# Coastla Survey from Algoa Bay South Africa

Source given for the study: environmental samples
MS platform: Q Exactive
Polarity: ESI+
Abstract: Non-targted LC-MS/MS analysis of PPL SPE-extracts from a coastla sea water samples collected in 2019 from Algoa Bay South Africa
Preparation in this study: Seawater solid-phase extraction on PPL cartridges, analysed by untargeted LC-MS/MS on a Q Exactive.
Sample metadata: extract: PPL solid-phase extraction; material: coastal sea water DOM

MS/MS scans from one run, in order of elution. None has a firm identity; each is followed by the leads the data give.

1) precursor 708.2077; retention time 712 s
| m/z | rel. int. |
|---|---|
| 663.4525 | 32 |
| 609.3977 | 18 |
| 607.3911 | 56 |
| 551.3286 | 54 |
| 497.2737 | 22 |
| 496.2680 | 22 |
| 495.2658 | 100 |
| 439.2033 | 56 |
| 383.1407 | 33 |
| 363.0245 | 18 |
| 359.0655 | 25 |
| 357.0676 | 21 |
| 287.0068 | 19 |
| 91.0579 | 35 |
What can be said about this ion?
Unassigned.

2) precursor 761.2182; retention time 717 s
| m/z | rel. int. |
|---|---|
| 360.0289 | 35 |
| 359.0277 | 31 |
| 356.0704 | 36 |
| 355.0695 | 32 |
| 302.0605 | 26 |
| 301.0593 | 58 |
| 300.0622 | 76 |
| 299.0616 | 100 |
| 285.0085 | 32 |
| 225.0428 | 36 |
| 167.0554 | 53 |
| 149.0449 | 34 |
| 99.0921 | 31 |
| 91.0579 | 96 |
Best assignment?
By mass alone: 149.0449 C5H9O5+, 99.0921 C5H11N2+.

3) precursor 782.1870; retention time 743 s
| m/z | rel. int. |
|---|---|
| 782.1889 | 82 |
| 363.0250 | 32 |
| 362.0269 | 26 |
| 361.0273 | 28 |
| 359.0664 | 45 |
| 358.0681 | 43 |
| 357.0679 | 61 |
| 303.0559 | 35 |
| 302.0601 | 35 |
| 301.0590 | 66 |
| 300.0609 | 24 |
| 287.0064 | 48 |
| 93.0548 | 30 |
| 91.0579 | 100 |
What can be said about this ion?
By mass alone: 93.0548 C3H9O3+.

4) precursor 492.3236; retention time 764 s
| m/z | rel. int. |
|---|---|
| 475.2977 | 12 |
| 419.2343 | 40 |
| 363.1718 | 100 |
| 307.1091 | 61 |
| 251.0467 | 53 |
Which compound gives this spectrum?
Tentatively bis(2,4-ditert-butylphenyl) hydrogen phosphate, CC(C)(C)c1ccc(OP(=O)(O)Oc2ccc(C(C)(C)C)cc2C(C)(C)C)c(C(C)(C)C)c1 (C28H43O4P, [M+NH4]+). Class: Organic phosphoric acids and derivatives.
Peaks:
251.0467 = C12H12O4P+
307.1091 = C16H20O4P+ (C12H27N lost)
363.1718 = C20H28O4P+ (C8H19N lost)
419.2343 = C24H36O4P+ (C4H11N lost)
475.2977 = C28H44O4P+ (NH3 lost)
Possible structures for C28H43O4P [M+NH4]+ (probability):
bis(2,4-ditert-butylphenyl) hydrogen phosphate, CC(C)(C)c1ccc(OP(=O)(O)Oc2ccc(C(C)(C)C)cc2C(C)(C)C)c(C(C)(C)C)c1: 64%
bis(2,6-ditert-butylphenyl) hydrogen phosphate, CC(C)(C)c1cccc(C(C)(C)C)c1OP(=O)(O)Oc1c(C(C)(C)C)cccc1C(C)(C)C: 4%
bis(3,5-ditert-butylphenyl) hydrogen phosphate, CC(C)(C)c1cc(OP(=O)(O)Oc2cc(C(C)(C)C)cc(C(C)(C)C)c2)cc(C(C)(C)C)c1: 3%
none of these: 29%

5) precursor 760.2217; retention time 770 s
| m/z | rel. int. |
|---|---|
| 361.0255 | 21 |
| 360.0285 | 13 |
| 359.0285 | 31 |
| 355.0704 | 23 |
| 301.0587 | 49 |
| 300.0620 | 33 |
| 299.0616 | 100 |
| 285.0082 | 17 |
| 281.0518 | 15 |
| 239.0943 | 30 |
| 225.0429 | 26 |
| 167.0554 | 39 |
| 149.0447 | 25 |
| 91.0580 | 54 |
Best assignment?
By mass alone: 149.0447 C5H9O5+.

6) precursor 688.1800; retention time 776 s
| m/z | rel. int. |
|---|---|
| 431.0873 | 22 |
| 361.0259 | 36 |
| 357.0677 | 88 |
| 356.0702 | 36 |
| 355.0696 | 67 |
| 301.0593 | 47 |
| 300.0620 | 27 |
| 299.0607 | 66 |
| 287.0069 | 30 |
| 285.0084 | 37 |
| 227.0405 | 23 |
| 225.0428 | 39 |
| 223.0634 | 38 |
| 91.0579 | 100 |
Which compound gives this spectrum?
Reads as siloxane background ion.
